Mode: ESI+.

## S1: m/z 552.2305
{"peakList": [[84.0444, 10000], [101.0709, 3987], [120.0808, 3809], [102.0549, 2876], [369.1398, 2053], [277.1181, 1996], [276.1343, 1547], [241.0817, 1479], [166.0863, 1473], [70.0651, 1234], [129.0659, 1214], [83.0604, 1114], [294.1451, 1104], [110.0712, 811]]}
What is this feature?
Ion C24H34N5O10+, likely [M+H]+ of C24H33N5O10; structure open. Retention 203 s.
Chance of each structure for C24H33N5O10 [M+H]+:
- NC(=O)CCC(NC(=O)C(CCC(=O)O)NC(=O)C(N)CCC(=O)O)C(=O)NC(Cc1ccccc1)C(=O)O (in silico) (0.06)
- NC(=O)CCC(NC(=O)C(N)CCC(=O)O)C(=O)NC(CCC(=O)O)C(=O)NC(Cc1ccccc1)C(=O)O (in silico) (0.04)
- NC(=O)CCC(N)C(=O)NC(CCC(=O)O)C(=O)NC(CCC(=O)O)C(=O)NC(Cc1ccccc1)C(=O)O (in silico) (0.03)
- not listed (0.87)
Peak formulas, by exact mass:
- m/z 70.0651 C4H8N+
- m/z 83.0604 C4H7N2+
- m/z 84.0444 C4H6NO+
- m/z 101.0709 C4H9N2O+
- m/z 102.0549 C4H8NO2+
- m/z 110.0712 C5H8N3+
- m/z 120.0808 C8H10N+
- m/z 129.0659 C5H9N2O2+
- m/z 166.0863 C9H12NO2+
- m/z 241.0817 C10H13N2O5+
- m/z 276.1343 C14H18N3O3+
- m/z 277.1181 C14H17N2O4+
- m/z 294.1451 C14H20N3O4+
- m/z 369.1398 C15H21N4O7+ loss of C9H13NO3

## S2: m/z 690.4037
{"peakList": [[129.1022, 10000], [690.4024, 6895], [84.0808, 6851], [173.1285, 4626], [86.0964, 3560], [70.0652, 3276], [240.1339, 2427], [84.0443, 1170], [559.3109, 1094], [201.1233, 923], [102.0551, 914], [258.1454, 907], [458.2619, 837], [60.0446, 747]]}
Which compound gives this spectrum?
By mass alone: 173.1285 C8H17N2O2+, 129.1022 C6H13N2O+, 102.0551 C4H8NO2+, 86.0964 C5H12N+, 84.0808 C5H10N+, 84.0443 C4H6NO+, 70.0652 C4H8N+, 60.0446 C2H6NO+. Retention 205 s.

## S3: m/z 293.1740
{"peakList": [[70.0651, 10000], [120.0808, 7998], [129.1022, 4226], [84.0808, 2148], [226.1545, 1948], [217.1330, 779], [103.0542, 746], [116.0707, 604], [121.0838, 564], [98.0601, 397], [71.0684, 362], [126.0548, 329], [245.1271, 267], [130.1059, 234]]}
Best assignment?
By mass alone: 129.1022 C6H13N2O+, 120.0808 C8H10N+, 116.0707 C5H10NO2+, 103.0542 C8H7+, 84.0808 C5H10N+, 70.0651 C4H8N+. Retention 211 s.

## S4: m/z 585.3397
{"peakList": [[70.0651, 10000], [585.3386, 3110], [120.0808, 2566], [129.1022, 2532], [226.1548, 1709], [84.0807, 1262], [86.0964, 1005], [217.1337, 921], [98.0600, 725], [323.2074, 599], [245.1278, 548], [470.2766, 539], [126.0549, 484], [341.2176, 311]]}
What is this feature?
Candidate ion formulas, none certain: C29H49N2O10+, score 0.25. By mass alone: 129.1022 C6H13N2O+, 120.0808 C8H10N+, 98.0600 C5H8NO+, 86.0964 C5H12N+, 84.0807 C5H10N+, 70.0651 C4H8N+. Retention 214 s.

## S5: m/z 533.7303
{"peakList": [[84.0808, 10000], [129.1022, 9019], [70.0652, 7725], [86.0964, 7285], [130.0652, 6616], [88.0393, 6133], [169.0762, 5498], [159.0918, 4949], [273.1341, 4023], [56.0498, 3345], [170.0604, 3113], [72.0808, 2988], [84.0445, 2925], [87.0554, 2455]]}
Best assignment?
By mass alone: 159.0918 C10H11N2+, 130.0652 C9H8N+, 129.1022 C6H13N2O+, 88.0393 C3H6NO2+, 87.0554 C3H7N2O+, 86.0964 C5H12N+, 84.0808 C5H10N+, 84.0445 C4H6NO+, 72.0808 C4H10N+, 70.0652 C4H8N+, 56.0498 C3H6N+. Retention 223 s.

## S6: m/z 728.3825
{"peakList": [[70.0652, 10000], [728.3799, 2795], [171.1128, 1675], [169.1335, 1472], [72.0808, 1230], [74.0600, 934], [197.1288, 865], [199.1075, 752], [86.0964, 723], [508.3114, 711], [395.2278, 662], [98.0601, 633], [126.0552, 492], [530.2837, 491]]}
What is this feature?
By mass alone: 171.1128 C8H15N2O2+, 98.0601 C5H8NO+, 86.0964 C5H12N+, 74.0600 C3H8NO+, 72.0808 C4H10N+, 70.0652 C4H8N+. Retention 225 s.

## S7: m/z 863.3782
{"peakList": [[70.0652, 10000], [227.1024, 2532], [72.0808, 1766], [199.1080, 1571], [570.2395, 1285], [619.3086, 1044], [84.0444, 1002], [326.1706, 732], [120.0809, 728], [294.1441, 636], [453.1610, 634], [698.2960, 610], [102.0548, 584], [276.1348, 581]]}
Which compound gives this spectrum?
By mass alone: 120.0809 C8H10N+, 102.0548 C4H8NO2+, 84.0444 C4H6NO+, 72.0808 C4H10N+, 70.0652 C4H8N+. Retention 243 s.

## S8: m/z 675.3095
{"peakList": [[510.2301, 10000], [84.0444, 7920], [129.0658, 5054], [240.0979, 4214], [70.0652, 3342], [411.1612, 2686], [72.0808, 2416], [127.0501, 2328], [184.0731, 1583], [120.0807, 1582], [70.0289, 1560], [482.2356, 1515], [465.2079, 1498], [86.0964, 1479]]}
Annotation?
Candidate ion formulas, none certain: C29H47N4O14+, score 0.13. By mass alone: 129.0658 C5H9N2O2+, 127.0501 C5H7N2O2+, 120.0807 C8H10N+, 86.0964 C5H12N+, 84.0444 C4H6NO+, 72.0808 C4H10N+, 70.0652 C4H8N+, 70.0289 C3H4NO+. Retention 245 s.

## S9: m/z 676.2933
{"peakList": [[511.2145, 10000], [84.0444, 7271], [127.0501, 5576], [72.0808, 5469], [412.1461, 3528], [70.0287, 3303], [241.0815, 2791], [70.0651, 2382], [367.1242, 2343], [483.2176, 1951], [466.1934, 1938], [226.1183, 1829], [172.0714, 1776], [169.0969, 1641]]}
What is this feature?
Tentative composition C30H42N7O11+. Retention 250 s.
Peak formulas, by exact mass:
- m/z 70.0287 C3H4NO+
- m/z 70.0651 C4H8N+
- m/z 72.0808 C4H10N+
- m/z 84.0444 C4H6NO+
- m/z 127.0501 C5H7N2O2+
- m/z 169.0969 C8H13N2O2+
- m/z 172.0714 C6H10N3O3+
- m/z 226.1183 C10H16N3O3+
- m/z 241.0815 C10H13N2O5+
- m/z 412.1461 C16H22N5O8+
- m/z 466.1934 C20H28N5O8+
- m/z 511.2145 C21H31N6O9+ loss of C9H11NO2

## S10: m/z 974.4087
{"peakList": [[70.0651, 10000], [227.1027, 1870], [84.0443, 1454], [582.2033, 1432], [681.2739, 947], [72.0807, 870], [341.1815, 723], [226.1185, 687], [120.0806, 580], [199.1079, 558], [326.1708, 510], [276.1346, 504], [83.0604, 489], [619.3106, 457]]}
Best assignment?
By mass alone: 120.0806 C8H10N+, 84.0443 C4H6NO+, 72.0807 C4H10N+, 70.0651 C4H8N+. Retention 258 s.

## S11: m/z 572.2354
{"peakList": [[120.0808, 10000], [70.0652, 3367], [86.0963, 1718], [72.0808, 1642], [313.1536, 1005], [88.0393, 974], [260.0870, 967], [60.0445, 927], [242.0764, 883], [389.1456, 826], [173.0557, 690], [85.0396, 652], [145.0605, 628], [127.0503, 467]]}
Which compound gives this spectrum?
Tentative composition C22H39N5NaO9S+. This ion alone may not settle the call. Retention 258 s.
Peak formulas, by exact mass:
- m/z 60.0445 C2H6NO+
- m/z 70.0652 C4H8N+
- m/z 72.0808 C4H10N+
- m/z 85.0396 C3H5N2O+
- m/z 86.0963 C5H12N+
- m/z 88.0393 C3H6NO2+
- m/z 120.0808 C8H10N+
- m/z 127.0503 C5H7N2O2+
- m/z 145.0605 C5H9N2O3+
- m/z 173.0557 C6H9N2O4+
- m/z 242.0764 C9H12N3O5+
- m/z 260.0870 C9H14N3O6+

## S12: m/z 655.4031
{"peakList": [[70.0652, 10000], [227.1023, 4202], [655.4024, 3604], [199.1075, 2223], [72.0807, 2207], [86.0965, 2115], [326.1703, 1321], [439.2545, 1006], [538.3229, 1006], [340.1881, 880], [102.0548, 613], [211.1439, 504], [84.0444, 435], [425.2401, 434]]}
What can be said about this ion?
By mass alone: 102.0548 C4H8NO2+, 86.0965 C5H12N+, 72.0807 C4H10N+, 70.0652 C4H8N+. Retention 261 s.

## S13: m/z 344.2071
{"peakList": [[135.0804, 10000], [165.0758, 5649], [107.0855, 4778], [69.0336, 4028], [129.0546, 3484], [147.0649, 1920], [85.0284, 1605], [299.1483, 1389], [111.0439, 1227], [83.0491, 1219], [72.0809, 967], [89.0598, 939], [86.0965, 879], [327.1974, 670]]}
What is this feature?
Tentative composition C17H30NO6+. Retention 270 s.
Peak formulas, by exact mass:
- m/z 69.0336 C4H5O+
- m/z 83.0491 C5H7O+
- m/z 85.0284 C4H5O2+
- m/z 89.0598 C4H9O2+
- m/z 107.0855 C8H11+
- m/z 111.0439 C6H7O2+
- m/z 129.0546 C6H9O3+
- m/z 135.0804 C9H11O+
- m/z 147.0649 C6H11O4+ loss of C11H19NO2
- m/z 165.0758 C6H13O5+ loss of C11H17NO
- m/z 299.1483 C15H23O6+ loss of C2H7N

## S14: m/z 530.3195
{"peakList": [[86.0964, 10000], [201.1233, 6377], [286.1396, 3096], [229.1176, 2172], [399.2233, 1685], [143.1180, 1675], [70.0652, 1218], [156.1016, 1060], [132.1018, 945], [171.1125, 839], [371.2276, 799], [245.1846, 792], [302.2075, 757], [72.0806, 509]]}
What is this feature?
Ion C24H44N5O8+, likely [M+H]+ of C24H43N5O8; structure open. This scan alone may not settle the call. Retention 273 s.
Peak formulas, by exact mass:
- m/z 70.0652 C4H8N+
- m/z 72.0806 C4H10N+
- m/z 86.0964 C5H12N+
- m/z 132.1018 C6H14NO2+
- m/z 143.1180 C7H15N2O+
- m/z 156.1016 C8H14NO2+
- m/z 171.1125 C8H15N2O2+
- m/z 201.1233 C9H17N2O3+
- m/z 229.1176 C10H17N2O4+
- m/z 286.1396 C12H20N3O5+
- m/z 302.2075 C14H28N3O4+
- m/z 371.2276 C17H31N4O5+ loss of C7H13NO3
- m/z 399.2233 C18H31N4O6+ loss of C6H13NO2

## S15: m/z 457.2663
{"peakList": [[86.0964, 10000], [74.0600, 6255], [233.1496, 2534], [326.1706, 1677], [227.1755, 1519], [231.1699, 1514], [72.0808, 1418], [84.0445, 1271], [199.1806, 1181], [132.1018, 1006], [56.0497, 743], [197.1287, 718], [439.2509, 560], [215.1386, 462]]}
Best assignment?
Ion C21H37N4O7+, likely [M+H]+ of C21H36N4O7; structure open. Class: Polypeptides. Retention 277 s.
Peak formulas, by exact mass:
- m/z 56.0497 C3H6N+
- m/z 72.0808 C4H10N+
- m/z 74.0600 C3H8NO+
- m/z 84.0445 C4H6NO+
- m/z 86.0964 C5H12N+
- m/z 132.1018 C6H14NO2+
- m/z 197.1287 C10H17N2O2+
- m/z 199.1806 C11H23N2O+
- m/z 215.1386 C10H19N2O3+
- m/z 227.1755 C12H23N2O2+
- m/z 231.1699 C11H23N2O3+
- m/z 233.1496 C10H21N2O4+
- m/z 326.1706 C15H24N3O5+ loss of C6H13NO2

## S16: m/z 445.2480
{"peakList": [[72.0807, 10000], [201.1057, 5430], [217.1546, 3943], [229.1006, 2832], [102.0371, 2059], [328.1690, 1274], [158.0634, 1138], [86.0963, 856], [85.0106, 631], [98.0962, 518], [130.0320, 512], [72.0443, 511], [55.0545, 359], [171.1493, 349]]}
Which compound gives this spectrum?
Candidate ion formulas, none certain: C20H37N4O5S+, score 0.26. By mass alone: 98.0962 C6H12N+, 86.0963 C5H12N+, 72.0807 C4H10N+, 72.0443 C3H6NO+. Retention 280 s.

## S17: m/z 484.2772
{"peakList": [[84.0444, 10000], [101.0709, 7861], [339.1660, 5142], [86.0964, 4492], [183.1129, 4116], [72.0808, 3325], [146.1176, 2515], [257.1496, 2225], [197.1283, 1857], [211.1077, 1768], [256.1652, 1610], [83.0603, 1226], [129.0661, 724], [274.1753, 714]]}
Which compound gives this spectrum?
Ion C22H38N5O7+, likely [M+H]+ of C22H37N5O7; structure open. Retention 282 s.
Peak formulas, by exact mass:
- m/z 72.0808 C4H10N+
- m/z 83.0603 C4H7N2+
- m/z 84.0444 C4H6NO+
- m/z 86.0964 C5H12N+
- m/z 101.0709 C4H9N2O+
- m/z 129.0661 C5H9N2O2+
- m/z 146.1176 C7H16NO2+
- m/z 183.1129 C9H15N2O2+
- m/z 197.1283 C10H17N2O2+
- m/z 211.1077 C10H15N2O3+
- m/z 256.1652 C12H22N3O3+
- m/z 257.1496 C12H21N2O4+
- m/z 274.1753 C12H24N3O4+
- m/z 339.1660 C15H23N4O5+ loss of C7H15NO2

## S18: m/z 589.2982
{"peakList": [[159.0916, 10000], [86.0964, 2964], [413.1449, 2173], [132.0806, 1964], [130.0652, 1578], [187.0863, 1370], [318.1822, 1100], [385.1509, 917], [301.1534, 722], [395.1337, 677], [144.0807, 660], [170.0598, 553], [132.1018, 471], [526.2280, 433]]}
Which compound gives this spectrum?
Ion C28H41N6O8+, likely [M+H]+ of C28H40N6O8; structure open. Retention 283 s.
Peak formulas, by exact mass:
- m/z 86.0964 C5H12N+
- m/z 130.0652 C9H8N+
- m/z 132.0806 C9H10N+
- m/z 132.1018 C6H14NO2+
- m/z 144.0807 C10H10N+
- m/z 159.0916 C10H11N2+
- m/z 170.0598 C11H8NO+
- m/z 187.0863 C11H11N2O+
- m/z 318.1822 C17H24N3O3+
- m/z 385.1509 C19H21N4O5+
- m/z 413.1449 C20H21N4O6+ loss of C8H20N2O2
- m/z 526.2280 C26H32N5O7+ loss of C2H9NO

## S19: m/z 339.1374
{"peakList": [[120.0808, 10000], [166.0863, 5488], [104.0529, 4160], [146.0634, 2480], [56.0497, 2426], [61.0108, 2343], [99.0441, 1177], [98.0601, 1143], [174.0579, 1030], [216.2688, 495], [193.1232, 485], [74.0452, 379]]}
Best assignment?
Likely N-acetyl-methionyl-phenylalanine, CSCCC(NC(C)=O)C(=O)NC(Cc1ccccc1)C(=O)O or a close isomer (C16H22N2O4S, [M+H]+). Class: Carboxylic acids and derivatives. Retention 283 s.
Chance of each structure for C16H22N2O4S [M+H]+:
- N-acetyl-methionyl-phenylalanine, CSCCC(NC(C)=O)C(=O)NC(Cc1ccccc1)C(=O)O (0.78)
- not listed (0.22)
Peak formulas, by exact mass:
- m/z 56.0497 C3H6N+
- m/z 61.0108 C2H5S+
- m/z 98.0601 C5H8NO+
- m/z 99.0441 C5H7O2+
- m/z 104.0529 C4H10NS+
- m/z 120.0808 C8H10N+
- m/z 146.0634 C6H12NOS+ loss of C10H11NO3
- m/z 166.0863 C9H12NO2+ loss of C7H11NO2S
- m/z 174.0579 C7H12NO2S+ loss of C9H11NO2
- m/z 193.1232 C12H17O2+ loss of C4H6N2O2S

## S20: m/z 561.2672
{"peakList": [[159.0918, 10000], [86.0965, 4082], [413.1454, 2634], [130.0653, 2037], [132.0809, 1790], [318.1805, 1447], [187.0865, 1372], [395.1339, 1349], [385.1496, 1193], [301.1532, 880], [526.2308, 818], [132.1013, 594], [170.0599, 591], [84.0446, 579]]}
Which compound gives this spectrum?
Tentative composition C26H37N6O8+. Retention 283 s.
Peak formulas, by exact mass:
- m/z 84.0446 C4H6NO+
- m/z 86.0965 C5H12N+
- m/z 130.0653 C9H8N+
- m/z 132.0809 C9H10N+
- m/z 132.1013 C6H14NO2+
- m/z 159.0918 C10H11N2+
- m/z 170.0599 C11H8NO+
- m/z 187.0865 C11H11N2O+
- m/z 318.1805 C17H24N3O3+
- m/z 385.1496 C19H21N4O5+ loss of C7H16N2O3
- m/z 395.1339 C17H21N3O8+•
- m/z 413.1454 C20H21N4O6+ loss of C6H16N2O2
- m/z 526.2308 C26H32N5O7+ loss of H2O + NH3

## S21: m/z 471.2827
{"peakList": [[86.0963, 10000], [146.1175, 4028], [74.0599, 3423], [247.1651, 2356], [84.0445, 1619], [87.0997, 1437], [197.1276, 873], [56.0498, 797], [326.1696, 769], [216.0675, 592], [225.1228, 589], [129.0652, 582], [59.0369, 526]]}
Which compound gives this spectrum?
By mass alone: 146.1175 C7H16NO2+, 129.0652 C5H9N2O2+, 86.0963 C5H12N+, 84.0445 C4H6NO+, 74.0599 C3H8NO+, 56.0498 C3H6N+. Retention 307 s.

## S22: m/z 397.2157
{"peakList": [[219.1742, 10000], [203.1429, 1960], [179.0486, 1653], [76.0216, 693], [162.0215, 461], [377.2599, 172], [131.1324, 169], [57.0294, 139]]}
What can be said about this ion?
Tentative composition C20H33N2O4S+. Class: Carboxylic acids and derivatives. Retention 322 s.
Peak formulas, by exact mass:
- m/z 76.0216 C2H6NS+
- m/z 162.0215 C5H8NO3S+
- m/z 203.1429 C14H19O+ loss of C6H14N2O3S
- m/z 219.1742 C15H23O+ loss of C5H10N2O3S

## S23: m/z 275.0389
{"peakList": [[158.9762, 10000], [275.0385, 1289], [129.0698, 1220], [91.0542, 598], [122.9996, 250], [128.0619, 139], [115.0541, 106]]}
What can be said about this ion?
Tentative composition C16H13Cl2+. Retention 327 s.
Peak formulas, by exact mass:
- m/z 91.0542 C7H7+ loss of C9H6Cl2
- m/z 129.0698 C10H9+ loss of C6H4Cl2
- m/z 158.9762 C7H5Cl2+ loss of C9H8
- m/z 275.0385 precursor

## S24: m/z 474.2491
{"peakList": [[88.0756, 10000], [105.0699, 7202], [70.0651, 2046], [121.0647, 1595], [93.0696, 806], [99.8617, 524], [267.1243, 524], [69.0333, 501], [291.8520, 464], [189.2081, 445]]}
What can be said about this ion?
Candidate ion formulas, none certain: C26H36NO7+, score 0.84. Assuming C26H36NO7+: assigned ions: 121.0647 C8H9O+, 105.0699 C8H9+, 93.0696 C7H9+, 69.0333 C4H5O+. Retention 359 s.

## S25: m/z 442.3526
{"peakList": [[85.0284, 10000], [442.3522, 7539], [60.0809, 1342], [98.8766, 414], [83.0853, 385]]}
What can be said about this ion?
Tentatively the lipid CAR 18:1;O (C25H47NO5, [M+H]+). Retention 408 s.
Peak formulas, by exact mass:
- m/z 60.0809 C3H10N+
- m/z 85.0284 C4H5O2+
- m/z 442.3522 precursor

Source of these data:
Sample origin: Homo sapiens
Instrument: Q Exactive
This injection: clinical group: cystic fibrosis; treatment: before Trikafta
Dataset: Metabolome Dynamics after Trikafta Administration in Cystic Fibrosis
Tags: Cystic fibrosis, TRIKAFTA
